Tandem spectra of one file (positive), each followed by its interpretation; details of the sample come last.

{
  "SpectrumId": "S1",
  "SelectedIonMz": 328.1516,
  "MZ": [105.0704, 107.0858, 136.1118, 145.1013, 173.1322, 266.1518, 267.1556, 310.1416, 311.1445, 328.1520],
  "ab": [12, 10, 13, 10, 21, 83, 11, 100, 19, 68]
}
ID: Ion formula probably C17H23NNaO4+. Confidence 0.81. RT = 7.6 min.
Peak assignments: m/z 105.0704 C8H9+ | m/z 107.0858 C8H11+ | m/z 136.1118 C9H14N+ (loss of C8H9NaO4) | m/z 145.1013 C11H13+ (loss of C6H10NNaO4) | m/z 173.1322 C13H17+ (loss of C4H6NNaO4) | m/z 266.1518 C16H21NNaO+ (loss of CH2O3) | m/z 310.1416 C17H21NNaO3+ (loss of H2O) | m/z 328.1520 C17H23NNaO4+ (precursor)

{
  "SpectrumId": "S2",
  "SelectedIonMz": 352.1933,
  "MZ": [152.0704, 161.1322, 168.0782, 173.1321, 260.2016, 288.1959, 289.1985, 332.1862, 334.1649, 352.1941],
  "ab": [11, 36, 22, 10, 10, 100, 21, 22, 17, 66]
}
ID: Ion formula probably C19H30NO3S+. Confidence 0.58. RT = 7.9 min.
Peak assignments: m/z 152.0704 C8H10NO2+ | m/z 161.1322 C12H17+ (loss of C7H13NO3S) | m/z 168.0782 C9H12O3+• | m/z 173.1321 C13H17+ (loss of C6H13NO3S) | m/z 260.2016 C17H26NO+ (loss of C2H4O2S) | m/z 288.1959 C18H26NO2+ (loss of CH4OS) | m/z 352.1941 C19H30NO3S+ (precursor)

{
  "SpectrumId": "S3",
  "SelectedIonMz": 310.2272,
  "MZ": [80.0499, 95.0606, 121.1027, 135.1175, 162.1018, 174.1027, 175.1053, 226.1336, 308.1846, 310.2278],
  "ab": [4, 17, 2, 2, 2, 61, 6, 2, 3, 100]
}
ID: Ion formula probably C20H28N3+. Confidence 0.63. RT = 7.9 min.
Peak assignments: m/z 80.0499 C5H6N+ | m/z 95.0606 C5H7N2+ | m/z 174.1027 C10H12N3+ (loss of C10H16) | m/z 310.2278 C20H28N3+ (precursor)

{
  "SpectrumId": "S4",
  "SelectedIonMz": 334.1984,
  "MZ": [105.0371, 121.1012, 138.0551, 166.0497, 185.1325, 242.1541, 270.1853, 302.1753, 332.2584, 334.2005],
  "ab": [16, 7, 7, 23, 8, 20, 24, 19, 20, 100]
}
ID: By mass alone: 138.0551 C7H8NO2+. No confident formula. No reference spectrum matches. RT = 7.9 min

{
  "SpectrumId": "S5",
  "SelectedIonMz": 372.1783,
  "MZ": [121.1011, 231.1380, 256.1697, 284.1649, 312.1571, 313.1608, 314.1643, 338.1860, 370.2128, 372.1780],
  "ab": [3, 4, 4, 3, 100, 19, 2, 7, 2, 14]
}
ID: Ion formula probably C19H27NNaO5+. Another ion of the same compound would help confirm this. Confidence 0.74. RT = 8.0 min.
Peak assignments: m/z 256.1697 C17H22NO+ (loss of C2H5NaO4) | m/z 312.1571 C17H23NNaO3+ (loss of C2H4O2) | m/z 372.1780 C19H27NNaO5+ (precursor)

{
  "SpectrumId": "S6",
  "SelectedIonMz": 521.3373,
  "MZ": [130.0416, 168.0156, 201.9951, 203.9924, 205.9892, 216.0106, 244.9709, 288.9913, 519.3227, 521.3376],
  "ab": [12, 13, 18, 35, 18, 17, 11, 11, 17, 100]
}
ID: No confident formula. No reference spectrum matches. RT = 8.1 min

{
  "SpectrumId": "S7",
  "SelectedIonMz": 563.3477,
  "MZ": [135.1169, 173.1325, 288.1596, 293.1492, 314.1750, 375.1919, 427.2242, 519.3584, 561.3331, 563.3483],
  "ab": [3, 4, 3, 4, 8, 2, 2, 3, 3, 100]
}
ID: Mass differences fit CO2 to 519.3584. Candidate ion formulas, none certain: C34H47N2O5+, score 0.69. Assuming C34H47N2O5+: assigned ions: 519.3584 C33H47N2O3+, 427.2242 C24H31N2O5+, 375.1919 C20H27N2O5+, 314.1750 C19H24NO3+, 293.1492 C15H21N2O4+, 288.1596 C17H22NO3+, 173.1325 C13H17+. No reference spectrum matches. RT = 8.1 min

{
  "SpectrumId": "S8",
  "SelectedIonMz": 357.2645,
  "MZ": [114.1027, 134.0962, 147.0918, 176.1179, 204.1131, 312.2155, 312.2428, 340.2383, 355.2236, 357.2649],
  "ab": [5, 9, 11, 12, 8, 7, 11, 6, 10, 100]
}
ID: Mass differences fit NH3 to 340.2383, CH3NO to 312.2428. Candidate ion formulas, none certain: C21H33N4O+, score 0.87. The first would be C21H32N4O as [M+H]+. Assuming C21H33N4O+: assigned ions: 340.2383 C21H30N3O+, 312.2428 C20H30N3+, 204.1131 C11H14N3O+, 176.1179 C10H14N3+, 147.0918 C9H11N2+, 134.0962 C9H12N+, 114.1027 C5H12N3+. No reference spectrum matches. RT = 8.1 min

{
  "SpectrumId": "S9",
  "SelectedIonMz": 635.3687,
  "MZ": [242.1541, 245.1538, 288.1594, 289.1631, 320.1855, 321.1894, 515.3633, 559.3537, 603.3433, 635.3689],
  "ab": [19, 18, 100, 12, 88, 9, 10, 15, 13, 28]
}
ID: Mass differences fit CH4O to 603.3433. Candidate ion formulas, none certain: C37H51N2O7+, score 0.12. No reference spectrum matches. RT = 8.1 min

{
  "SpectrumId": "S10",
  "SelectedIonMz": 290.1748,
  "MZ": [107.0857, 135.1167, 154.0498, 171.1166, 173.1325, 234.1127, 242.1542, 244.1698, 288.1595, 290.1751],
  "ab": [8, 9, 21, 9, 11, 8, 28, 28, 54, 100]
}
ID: Composition C17H24NO3+; not identified further. Confidence 1.00. RT = 8.2 min.
Peak assignments: m/z 107.0857 C8H11+ (loss of C9H13NO3) | m/z 154.0498 C7H8NO3+ (loss of C10H16) | m/z 171.1166 C13H15+ (loss of C4H9NO3) | m/z 173.1325 C13H17+ (loss of C4H7NO3) | m/z 234.1127 C13H16NO3+ (loss of C4H8) | m/z 242.1542 C16H20NO+ (loss of CH4O2) | m/z 244.1698 C16H22NO+ (loss of CH2O2) | m/z 290.1751 C17H24NO3+ (precursor)

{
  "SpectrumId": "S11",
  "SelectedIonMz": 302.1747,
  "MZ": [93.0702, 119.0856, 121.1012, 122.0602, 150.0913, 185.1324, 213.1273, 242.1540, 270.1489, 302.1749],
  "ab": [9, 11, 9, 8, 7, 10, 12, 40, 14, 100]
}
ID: Ion C18H24NO3+, likely [M+H]+ of C18H23NO3; structure open. Confidence 0.83. RT = 8.3 min.
Peak assignments: m/z 93.0702 C7H9+ | m/z 119.0856 C9H11+ (loss of C9H13NO3) | m/z 122.0602 C7H8NO+ (loss of C11H16O2) | m/z 150.0913 C9H12NO+ (loss of C9H12O2) | m/z 185.1324 C14H17+ (loss of C4H7NO3) | m/z 213.1273 C15H17O+ (loss of C3H7NO2) | m/z 242.1540 C16H20NO+ (loss of C2H4O2) | m/z 270.1489 C17H20NO2+ (loss of CH4O) | m/z 302.1749 C18H24NO3+ (precursor)

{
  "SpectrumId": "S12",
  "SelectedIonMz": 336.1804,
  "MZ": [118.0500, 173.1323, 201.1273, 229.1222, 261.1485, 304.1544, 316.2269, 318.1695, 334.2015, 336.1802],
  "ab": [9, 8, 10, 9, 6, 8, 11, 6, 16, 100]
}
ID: Ion formula probably C18H26NO5+. This spectrum alone may not be enough to confirm it. Confidence 0.75. RT = 8.3 min.
Peak assignments: m/z 173.1323 C13H17+ (loss of C5H9NO5) | m/z 201.1273 C14H17O+ (loss of C4H9NO4) | m/z 229.1222 C15H17O2+ (loss of C3H9NO3) | m/z 261.1485 C16H21O3+ (loss of C2H5NO2) | m/z 304.1544 C17H22NO4+ (loss of CH4O) | m/z 318.1695 C18H24NO4+ (loss of H2O) | m/z 336.1802 C18H26NO5+ (precursor)

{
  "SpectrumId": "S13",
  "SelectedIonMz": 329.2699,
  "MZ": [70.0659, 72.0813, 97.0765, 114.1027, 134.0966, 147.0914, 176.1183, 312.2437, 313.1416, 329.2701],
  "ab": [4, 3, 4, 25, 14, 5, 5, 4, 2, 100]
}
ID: Mass differences fit NH3 to 312.2437. Candidate ion formulas, none certain: C20H33N4+, score 0.55. The first would be C20H32N4 as [M+H]+. Assuming C20H33N4+: main product ions: 312.2437 C20H30N3+, 176.1183 C10H14N3+, 147.0914 C9H11N2+, 134.0966 C9H12N+, 114.1027 C5H12N3+, 97.0765 C5H9N2+, 72.0813 C4H10N+, 70.0659 C4H8N+. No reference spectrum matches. RT = 8.3 min

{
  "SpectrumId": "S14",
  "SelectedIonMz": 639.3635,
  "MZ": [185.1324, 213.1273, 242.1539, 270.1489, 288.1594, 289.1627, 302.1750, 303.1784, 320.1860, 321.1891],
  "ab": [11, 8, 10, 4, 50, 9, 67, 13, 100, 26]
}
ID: Ion formula probably C36H51N2O8+. Another ion of the same compound would help confirm this. Confidence 0.73. RT = 8.4 min.
Peak assignments: m/z 185.1324 C14H17+ | m/z 213.1273 C15H17O+ | m/z 242.1539 C16H20NO+ | m/z 288.1594 C17H22NO3+ | m/z 302.1750 C18H24NO3+ | m/z 320.1860 C18H26NO4+

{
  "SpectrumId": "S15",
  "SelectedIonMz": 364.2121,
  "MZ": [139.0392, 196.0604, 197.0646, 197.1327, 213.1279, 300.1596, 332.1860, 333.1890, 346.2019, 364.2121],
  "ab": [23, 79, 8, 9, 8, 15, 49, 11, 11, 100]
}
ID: Ion formula probably C20H30NO5+. Confidence 0.65. RT = 8.4 min.
Peak assignments: m/z 139.0392 C7H7O3+ | m/z 196.0604 C9H10NO4+ (loss of C11H20O) | m/z 197.1327 C15H17+ (loss of C5H13NO5) | m/z 213.1279 C15H17O+ (loss of C5H13NO4) | m/z 300.1596 C18H22NO3+ (loss of C2H8O2) | m/z 332.1860 C19H26NO4+ (loss of CH4O) | m/z 346.2019 C20H28NO4+ (loss of H2O) | m/z 364.2121 C20H30NO5+ (precursor)

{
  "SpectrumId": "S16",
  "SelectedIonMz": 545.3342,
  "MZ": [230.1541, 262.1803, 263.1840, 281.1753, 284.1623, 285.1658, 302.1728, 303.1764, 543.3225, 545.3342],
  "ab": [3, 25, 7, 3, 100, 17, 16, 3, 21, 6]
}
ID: Ion formula probably C32H46N2NaO4+. Another ion of the same compound would help confirm this. Confidence 0.89. RT = 8.6 min.
Peak assignments: m/z 262.1803 C16H24NO2+ | m/z 284.1623 C16H23NNaO2+ | m/z 302.1728 C16H25NNaO3+ | m/z 545.3342 C32H46N2NaO4+ (precursor)

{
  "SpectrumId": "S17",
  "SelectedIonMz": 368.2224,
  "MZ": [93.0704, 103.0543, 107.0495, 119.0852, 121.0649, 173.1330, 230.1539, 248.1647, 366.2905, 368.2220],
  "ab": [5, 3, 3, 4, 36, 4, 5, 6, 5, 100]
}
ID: Ion formula probably C23H30NO3+. Confidence 0.84. RT = 8.7 min.
Peak assignments: m/z 93.0704 C7H9+ | m/z 103.0543 C8H7+ | m/z 107.0495 C7H7O+ | m/z 119.0852 C9H11+ | m/z 121.0649 C8H9O+ | m/z 173.1330 C13H17+ (loss of C10H13NO3) | m/z 230.1539 C15H20NO+ (loss of C8H10O2) | m/z 248.1647 C15H22NO2+ (loss of C8H8O) | m/z 368.2220 C23H30NO3+ (precursor)

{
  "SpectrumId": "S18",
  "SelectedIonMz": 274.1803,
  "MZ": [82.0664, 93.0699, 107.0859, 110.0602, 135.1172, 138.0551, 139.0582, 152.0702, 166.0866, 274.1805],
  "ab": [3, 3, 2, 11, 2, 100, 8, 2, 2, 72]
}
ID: Ion formula probably C17H24NO2+. Confidence 0.61. RT = 8.9 min.
Peak assignments: m/z 110.0602 C6H8NO+ (loss of C11H16O) | m/z 138.0551 C7H8NO2+ (loss of C10H16) | m/z 274.1805 C17H24NO2+ (precursor)

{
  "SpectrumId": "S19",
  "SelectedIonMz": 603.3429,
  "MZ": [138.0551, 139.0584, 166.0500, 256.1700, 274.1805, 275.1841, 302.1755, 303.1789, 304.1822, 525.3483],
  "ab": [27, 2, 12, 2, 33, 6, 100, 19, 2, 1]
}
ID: The ion at 302.1755 would be the monomer if this is a proton-bound dimer. By mass alone: 138.0551 C7H8NO2+. Candidate ion formulas, none certain: C36H47N2O6+, score 0.12. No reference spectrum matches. RT = 8.9 min

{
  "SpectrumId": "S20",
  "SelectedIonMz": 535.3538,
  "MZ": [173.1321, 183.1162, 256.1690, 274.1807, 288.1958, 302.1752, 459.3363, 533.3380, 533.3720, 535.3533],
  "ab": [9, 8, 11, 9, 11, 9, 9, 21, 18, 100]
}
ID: By mass alone: 173.1321 C13H17+. No confident formula. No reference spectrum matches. RT = 9.1 min

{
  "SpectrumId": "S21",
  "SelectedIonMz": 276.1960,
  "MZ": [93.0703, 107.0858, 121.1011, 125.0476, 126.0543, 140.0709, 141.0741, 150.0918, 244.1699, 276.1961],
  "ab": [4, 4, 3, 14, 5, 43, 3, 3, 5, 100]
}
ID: Ion formula probably C17H26NO2+. Confidence 0.58. RT = 9.4 min.
Peak assignments: m/z 93.0703 C7H9+ (loss of C10H17NO2) | m/z 107.0858 C8H11+ (loss of C9H15NO2) | m/z 125.0476 C6H7NO2+• | m/z 126.0543 C6H8NO2+ (loss of C11H18) | m/z 140.0709 C7H10NO2+ (loss of C10H16) | m/z 150.0918 C9H12NO+ (loss of C8H14O) | m/z 244.1699 C16H22NO+ (loss of CH4O) | m/z 276.1961 C17H26NO2+ (precursor)

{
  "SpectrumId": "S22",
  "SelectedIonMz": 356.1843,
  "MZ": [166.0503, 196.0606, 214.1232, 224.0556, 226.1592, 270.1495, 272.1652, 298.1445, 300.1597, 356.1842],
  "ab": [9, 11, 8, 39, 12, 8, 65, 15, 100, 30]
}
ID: No confident formula. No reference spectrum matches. RT = 9.4 min

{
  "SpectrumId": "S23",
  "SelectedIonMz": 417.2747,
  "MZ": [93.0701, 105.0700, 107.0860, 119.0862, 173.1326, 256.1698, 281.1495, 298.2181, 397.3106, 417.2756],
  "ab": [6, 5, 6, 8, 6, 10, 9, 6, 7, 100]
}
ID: Ion formula probably C24H37N2O4+. Confidence 0.75. RT = 9.4 min.
Peak assignments: m/z 93.0701 C7H9+ | m/z 105.0700 C8H9+ | m/z 107.0860 C8H11+ | m/z 119.0862 C9H11+ | m/z 173.1326 C13H17+ | m/z 256.1698 C17H22NO+ (loss of C7H15NO3) | m/z 281.1495 C14H21N2O4+ (loss of C10H16) | m/z 417.2756 C24H37N2O4+ (precursor)

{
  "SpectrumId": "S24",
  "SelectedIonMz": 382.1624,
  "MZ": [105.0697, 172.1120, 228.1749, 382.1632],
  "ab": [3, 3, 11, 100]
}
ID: Ion C20H25NNaO5+, likely [M+Na]+ of C20H25NO5; structure open. Another ion of the same compound would help confirm this. Confidence 0.78. RT = 9.4 min.
Peak assignments: m/z 105.0697 C8H9+ | m/z 172.1120 C12H14N+ | m/z 228.1749 C16H22N+ (loss of C4H3NaO5) | m/z 382.1632 C20H25NNaO5+ (precursor)

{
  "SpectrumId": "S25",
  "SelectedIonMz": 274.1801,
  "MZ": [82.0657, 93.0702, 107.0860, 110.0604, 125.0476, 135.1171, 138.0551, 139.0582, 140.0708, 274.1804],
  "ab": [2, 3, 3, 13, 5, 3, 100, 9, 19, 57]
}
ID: Ion formula probably C17H24NO2+. Confidence 0.61. RT = 9.5 min.
Peak assignments: m/z 110.0604 C6H8NO+ (loss of C11H16O) | m/z 138.0551 C7H8NO2+ (loss of C10H16) | m/z 140.0708 C7H10NO2+ (loss of C10H14) | m/z 274.1804 C17H24NO2+ (precursor)

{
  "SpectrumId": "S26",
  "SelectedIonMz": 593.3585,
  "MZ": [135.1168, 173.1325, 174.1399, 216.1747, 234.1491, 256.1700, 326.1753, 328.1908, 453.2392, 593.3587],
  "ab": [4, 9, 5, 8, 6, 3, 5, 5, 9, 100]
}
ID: By mass alone: 173.1325 C13H17+. Candidate ion formulas, none certain: C35H49N2O6+, score 0.45. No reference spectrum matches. RT = 9.7 min

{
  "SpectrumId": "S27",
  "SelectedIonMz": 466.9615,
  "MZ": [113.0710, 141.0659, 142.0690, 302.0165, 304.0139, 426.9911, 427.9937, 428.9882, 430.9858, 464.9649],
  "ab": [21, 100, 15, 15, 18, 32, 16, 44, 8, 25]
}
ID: By mass alone: 141.0659 C6H9N2O2+, 113.0710 C5H9N2O+. No confident formula. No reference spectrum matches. RT = 9.7 min

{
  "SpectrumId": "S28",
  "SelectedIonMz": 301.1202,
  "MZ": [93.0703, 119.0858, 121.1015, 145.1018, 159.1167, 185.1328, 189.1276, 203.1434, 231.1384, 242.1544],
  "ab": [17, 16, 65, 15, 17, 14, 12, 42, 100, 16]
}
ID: Mass differences fit H3PO4 to 203.1434. By mass alone: 159.1167 C12H15+, 145.1018 C11H13+, 119.0858 C9H11+, 93.0703 C7H9+. No confident formula. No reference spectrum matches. RT = 9.8 min

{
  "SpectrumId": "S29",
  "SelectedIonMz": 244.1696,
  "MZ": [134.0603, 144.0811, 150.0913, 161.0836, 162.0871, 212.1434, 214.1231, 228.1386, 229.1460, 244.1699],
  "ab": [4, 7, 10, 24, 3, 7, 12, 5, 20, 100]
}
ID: Ion C16H22NO+, likely [M+H]+ of C16H21NO; structure open. Confidence 0.83. RT = 10.0 min.
Peak assignments: m/z 134.0603 C8H8NO+ (loss of C8H14) | m/z 144.0811 C10H10N+ (loss of C6H12O) | m/z 150.0913 C9H12NO+ (loss of C7H10) | m/z 161.0836 C10H11NO+• | m/z 212.1434 C15H18N+ (loss of CH4O) | m/z 214.1231 C14H16NO+ (loss of C2H6) | m/z 228.1386 C15H18NO+ (loss of CH4) | m/z 229.1460 C15H19NO+• | m/z 244.1699 C16H22NO+ (precursor)

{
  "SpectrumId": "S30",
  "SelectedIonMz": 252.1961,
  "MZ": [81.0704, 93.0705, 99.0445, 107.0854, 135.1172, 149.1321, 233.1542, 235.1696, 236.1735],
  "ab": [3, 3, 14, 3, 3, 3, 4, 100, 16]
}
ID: Ion formula probably C15H26NO2+. Confidence 0.51. RT = 10.1 min.
Peak assignments: m/z 99.0445 C5H7O2+ (loss of C10H19N) | m/z 235.1696 C15H23O2+ (loss of NH3)

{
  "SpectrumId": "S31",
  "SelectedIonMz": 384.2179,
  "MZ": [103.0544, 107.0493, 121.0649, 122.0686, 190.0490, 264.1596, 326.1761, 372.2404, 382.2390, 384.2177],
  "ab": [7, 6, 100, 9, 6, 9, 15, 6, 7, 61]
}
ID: By mass alone: 121.0649 C8H9O+, 107.0493 C7H7O+, 103.0544 C8H7+. No confident formula. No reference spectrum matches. RT = 10.1 min

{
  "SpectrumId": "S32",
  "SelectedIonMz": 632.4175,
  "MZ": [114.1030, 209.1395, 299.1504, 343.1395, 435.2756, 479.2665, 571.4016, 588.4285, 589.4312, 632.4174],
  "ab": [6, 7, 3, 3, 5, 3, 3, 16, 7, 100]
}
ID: Mass differences fit CO2 to 588.4285. No confident formula. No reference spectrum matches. RT = 10.3 min

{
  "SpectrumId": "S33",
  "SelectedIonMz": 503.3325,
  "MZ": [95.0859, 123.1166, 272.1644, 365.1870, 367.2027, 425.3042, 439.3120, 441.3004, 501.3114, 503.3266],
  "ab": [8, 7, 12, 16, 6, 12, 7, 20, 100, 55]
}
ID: By mass alone: 123.1166 C9H15+, 95.0859 C7H11+. No confident formula. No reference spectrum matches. RT = 10.3 min

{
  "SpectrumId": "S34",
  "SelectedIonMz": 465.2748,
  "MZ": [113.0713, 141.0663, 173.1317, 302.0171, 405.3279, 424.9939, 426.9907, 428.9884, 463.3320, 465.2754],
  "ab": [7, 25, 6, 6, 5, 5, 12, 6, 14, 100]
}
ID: By mass alone: 141.0663 C6H9N2O2+, 113.0713 C5H9N2O+. No confident formula. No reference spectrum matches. RT = 10.4 min

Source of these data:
Organism or sample type: Dysidea (sponge)
This injection: material: frozen sponge tissue; method: C18 reversed phase, positive ESI, Bruker ImpactII Qq-TOF; extract: dichloromethane-methanol (1:1); setting: Solomon Islands
Study: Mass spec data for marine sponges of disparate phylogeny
Keywords: Marine sponge, Natural products
